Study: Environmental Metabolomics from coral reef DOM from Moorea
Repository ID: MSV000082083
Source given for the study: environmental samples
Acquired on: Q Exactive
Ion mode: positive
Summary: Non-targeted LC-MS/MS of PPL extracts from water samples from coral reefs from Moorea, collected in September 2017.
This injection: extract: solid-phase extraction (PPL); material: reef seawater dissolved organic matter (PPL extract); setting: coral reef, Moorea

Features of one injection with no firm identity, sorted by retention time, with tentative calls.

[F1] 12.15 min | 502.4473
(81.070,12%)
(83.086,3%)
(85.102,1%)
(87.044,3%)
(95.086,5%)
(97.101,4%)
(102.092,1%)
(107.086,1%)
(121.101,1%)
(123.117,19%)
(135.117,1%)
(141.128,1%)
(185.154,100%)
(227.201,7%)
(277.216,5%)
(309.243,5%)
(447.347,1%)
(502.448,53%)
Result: Ranked ion formulas (unconfirmed): C29H60NO5+ (score 0.87, explains 85%). Under C29H60NO5+: main product ions: 227.201 C14H27O2+, 185.154 C11H21O2+, 123.117 C9H15+, 97.101 C7H13+, 95.086 C7H11+, 81.070 C6H9+.

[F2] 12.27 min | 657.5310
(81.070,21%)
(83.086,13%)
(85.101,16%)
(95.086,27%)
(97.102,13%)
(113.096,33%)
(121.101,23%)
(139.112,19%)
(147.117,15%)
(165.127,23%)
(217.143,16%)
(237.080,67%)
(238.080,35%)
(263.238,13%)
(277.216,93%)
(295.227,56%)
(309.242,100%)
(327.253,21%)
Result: Best ion formula, uncertain: C38H73O8+.
Fragment ions: 327.253 C19H35O4+; 309.242 C19H33O3+; 295.227 C18H31O3+; 277.216 C18H29O2+; 263.238 C18H31O+; 217.143 C11H21O4+; 165.127 C11H17O+; 147.117 C11H15+; 139.112 C9H15O+; 121.101 C9H13+; 113.096 C7H13O+; 97.102 C7H13+; 95.086 C7H11+; 85.101 C6H13+; 83.086 C6H11+; 81.070 C6H9+

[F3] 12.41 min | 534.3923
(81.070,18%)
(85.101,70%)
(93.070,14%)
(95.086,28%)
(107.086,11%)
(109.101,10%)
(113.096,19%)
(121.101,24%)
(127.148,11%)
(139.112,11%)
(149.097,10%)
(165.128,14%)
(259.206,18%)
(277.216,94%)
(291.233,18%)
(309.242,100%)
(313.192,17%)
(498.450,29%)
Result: Ranked ion formulas (unconfirmed): C28H57NO6P+ (score 0.73, explains 90%); C30H52N3O5+ (score 0.25, explains 90%). Under C28H57NO6P+: fragment formulas: 309.242 C19H33O3+, 291.233 C19H31O2+, 277.216 C18H29O2+, 259.206 C18H27O+, 165.128 C11H17O+, 149.097 C10H13O+, 139.112 C9H15O+, 127.148 C9H19+, 121.101 C9H13+, 113.096 C7H13O+, 109.101 C8H13+, 107.086 C8H11+, 95.086 C7H11+, 93.070 C7H9+, 85.101 C6H13+, 81.070 C6H9+.

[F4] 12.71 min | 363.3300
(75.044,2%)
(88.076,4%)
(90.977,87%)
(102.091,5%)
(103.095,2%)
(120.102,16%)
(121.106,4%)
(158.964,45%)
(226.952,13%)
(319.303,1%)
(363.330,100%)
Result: Low-mass fragments fit 120.102 C5H14NO2+, 102.091 C5H12NO+.

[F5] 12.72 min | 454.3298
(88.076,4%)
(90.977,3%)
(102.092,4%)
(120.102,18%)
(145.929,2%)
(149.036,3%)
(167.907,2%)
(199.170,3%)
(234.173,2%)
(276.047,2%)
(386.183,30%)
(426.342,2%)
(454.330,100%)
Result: Low-mass fragments fit 120.102 C5H14NO2+, 102.092 C5H12NO+, 88.076 C4H10NO+.

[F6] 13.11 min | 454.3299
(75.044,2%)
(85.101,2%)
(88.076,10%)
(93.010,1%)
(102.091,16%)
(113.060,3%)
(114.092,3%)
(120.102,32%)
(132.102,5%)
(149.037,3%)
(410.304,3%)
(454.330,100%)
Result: Ranked ion formulas (unconfirmed): C22H49NO6P+ (score 0.84, explains 100%). Under C22H49NO6P+: main product ions: 410.304 C20H45NO5P+, 149.037 C5H10O3P+, 132.102 C6H14NO2+, 120.102 C5H14NO2+, 114.092 C6H12NO+, 113.060 C6H9O2+, 102.091 C5H12NO+, 88.076 C4H10NO+, 85.101 C6H13+, 75.044 C3H7O2+.

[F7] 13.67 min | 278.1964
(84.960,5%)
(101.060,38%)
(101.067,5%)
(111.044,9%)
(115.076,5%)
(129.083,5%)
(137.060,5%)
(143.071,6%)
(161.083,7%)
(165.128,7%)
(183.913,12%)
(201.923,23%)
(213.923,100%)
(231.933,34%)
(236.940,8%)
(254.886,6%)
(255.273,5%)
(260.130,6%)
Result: Low-mass fragments fit 161.083 C8H9N4+, 115.076 C6H11O2+, 101.060 C5H9O2+.
